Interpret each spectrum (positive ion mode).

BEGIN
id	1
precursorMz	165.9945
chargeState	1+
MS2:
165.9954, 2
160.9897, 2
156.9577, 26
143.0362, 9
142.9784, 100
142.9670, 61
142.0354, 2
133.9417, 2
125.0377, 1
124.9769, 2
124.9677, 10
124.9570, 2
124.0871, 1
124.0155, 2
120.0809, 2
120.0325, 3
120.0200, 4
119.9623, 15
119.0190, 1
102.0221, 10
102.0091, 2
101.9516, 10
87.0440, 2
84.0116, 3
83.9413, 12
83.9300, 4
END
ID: Likely inorganic or metal-containing ion. (p = 0.80). Retention 14.9 min.

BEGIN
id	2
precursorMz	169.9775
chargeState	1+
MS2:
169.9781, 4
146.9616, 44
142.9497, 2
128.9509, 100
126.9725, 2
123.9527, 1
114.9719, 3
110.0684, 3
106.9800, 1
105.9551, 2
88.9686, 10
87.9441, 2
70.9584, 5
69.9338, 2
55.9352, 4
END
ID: Likely inorganic or metal-containing ion. (p = 0.80). Retention 14.4 min.

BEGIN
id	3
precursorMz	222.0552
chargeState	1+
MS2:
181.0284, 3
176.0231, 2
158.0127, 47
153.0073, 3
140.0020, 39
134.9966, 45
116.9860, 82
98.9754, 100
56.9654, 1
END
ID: Likely calcium adduct ion: CaC8H12N3O2+. (p = 0.70). Retention 14.4 min.

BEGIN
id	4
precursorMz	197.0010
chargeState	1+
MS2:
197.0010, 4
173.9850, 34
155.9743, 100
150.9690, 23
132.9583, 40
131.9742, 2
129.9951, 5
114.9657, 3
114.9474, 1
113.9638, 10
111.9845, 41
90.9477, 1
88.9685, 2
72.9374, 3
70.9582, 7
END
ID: Likely inorganic or metal-containing ion. (p = 0.80). Retention 14.5 min.

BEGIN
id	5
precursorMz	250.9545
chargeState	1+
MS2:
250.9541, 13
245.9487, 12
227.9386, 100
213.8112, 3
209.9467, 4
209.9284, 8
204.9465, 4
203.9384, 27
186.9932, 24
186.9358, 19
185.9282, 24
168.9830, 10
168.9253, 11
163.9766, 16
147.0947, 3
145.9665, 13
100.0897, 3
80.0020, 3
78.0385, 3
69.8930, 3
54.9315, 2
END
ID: Likely inorganic or metal-containing ion. (p = 0.80). Retention 14.9 min.

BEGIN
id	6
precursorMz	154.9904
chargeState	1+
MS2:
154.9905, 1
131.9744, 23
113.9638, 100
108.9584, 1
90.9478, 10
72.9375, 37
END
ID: Likely inorganic or metal-containing ion. (p = 0.80). Retention 15.0 min.

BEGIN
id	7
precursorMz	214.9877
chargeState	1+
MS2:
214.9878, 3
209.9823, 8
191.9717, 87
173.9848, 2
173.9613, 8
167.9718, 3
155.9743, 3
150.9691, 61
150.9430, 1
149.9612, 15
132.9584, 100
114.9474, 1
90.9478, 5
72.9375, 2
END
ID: Likely inorganic or metal-containing ion. (p = 0.80). Retention 14.8 min.

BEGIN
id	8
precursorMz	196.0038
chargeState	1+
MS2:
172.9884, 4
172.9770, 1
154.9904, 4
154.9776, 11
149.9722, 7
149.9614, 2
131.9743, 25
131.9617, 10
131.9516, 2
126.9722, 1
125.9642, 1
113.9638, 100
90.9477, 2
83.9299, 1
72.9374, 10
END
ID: Likely inorganic or metal-containing ion. (p = 0.80). Retention 14.5 min.

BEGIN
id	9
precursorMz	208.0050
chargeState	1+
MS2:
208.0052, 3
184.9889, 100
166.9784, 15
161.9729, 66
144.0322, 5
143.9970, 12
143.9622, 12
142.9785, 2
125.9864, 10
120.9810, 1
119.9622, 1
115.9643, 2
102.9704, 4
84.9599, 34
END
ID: Likely inorganic or metal-containing ion. (p = 0.80). Retention 14.8 min.

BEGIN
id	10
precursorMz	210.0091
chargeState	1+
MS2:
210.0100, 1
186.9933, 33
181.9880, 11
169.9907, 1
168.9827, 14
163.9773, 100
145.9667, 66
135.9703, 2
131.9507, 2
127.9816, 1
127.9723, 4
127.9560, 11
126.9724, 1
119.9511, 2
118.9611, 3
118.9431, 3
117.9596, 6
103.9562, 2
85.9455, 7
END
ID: Likely inorganic or metal-containing ion. (p = 0.80). Retention 14.5 min.

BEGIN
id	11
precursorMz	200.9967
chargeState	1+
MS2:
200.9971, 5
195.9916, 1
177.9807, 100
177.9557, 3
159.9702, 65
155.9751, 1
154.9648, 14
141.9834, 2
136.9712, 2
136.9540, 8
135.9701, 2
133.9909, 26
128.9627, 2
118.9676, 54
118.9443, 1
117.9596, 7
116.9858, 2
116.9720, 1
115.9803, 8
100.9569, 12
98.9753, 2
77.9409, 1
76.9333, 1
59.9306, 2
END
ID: Likely inorganic or metal-containing ion. (p = 0.80). Retention 14.5 min.

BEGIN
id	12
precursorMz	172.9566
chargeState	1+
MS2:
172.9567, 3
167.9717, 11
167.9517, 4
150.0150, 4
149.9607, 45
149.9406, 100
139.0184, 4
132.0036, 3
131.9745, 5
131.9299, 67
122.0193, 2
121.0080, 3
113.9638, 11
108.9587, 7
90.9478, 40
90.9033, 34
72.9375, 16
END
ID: Likely inorganic or metal-containing ion. (p = 0.80). Retention 14.8 min.

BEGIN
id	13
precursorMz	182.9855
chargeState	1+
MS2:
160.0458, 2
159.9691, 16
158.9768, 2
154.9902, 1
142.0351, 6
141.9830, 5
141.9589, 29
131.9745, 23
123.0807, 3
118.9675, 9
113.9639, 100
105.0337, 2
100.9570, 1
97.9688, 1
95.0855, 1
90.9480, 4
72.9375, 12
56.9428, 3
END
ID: Likely inorganic or metal-containing ion. (p = 0.80). Retention 15.0 min.

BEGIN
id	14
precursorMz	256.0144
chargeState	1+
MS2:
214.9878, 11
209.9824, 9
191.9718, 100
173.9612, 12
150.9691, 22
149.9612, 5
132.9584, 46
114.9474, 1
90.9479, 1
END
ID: Likely inorganic or metal-containing ion. (p = 0.80). Retention 15.0 min.

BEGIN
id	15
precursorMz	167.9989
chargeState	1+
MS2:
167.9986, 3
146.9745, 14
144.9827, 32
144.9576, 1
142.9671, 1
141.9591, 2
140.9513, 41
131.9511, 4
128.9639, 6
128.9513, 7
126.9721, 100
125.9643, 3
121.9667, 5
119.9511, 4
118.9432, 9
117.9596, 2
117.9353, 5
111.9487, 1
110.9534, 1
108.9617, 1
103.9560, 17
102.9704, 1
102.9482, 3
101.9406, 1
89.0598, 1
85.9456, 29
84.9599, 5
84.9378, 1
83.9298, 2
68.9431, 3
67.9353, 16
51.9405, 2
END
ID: Likely inorganic or metal-containing ion. (p = 0.80). Retention 14.5 min.

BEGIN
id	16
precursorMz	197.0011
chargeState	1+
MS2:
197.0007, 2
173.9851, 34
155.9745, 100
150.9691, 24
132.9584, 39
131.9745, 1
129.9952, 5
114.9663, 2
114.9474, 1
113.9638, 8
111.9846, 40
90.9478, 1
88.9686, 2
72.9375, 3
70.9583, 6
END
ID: Likely inorganic or metal-containing ion. (p = 0.80). Retention 15.0 min.

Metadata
Source given for the study: 818|Bacteroides thetaiotaomicron
Acquired on: Q Exactive
Treatment: Burger extract
Method: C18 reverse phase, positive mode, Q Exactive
Medium: PSB
Time: 0 h
Extract: C18 SPE, methanol-water (1:1)
Study: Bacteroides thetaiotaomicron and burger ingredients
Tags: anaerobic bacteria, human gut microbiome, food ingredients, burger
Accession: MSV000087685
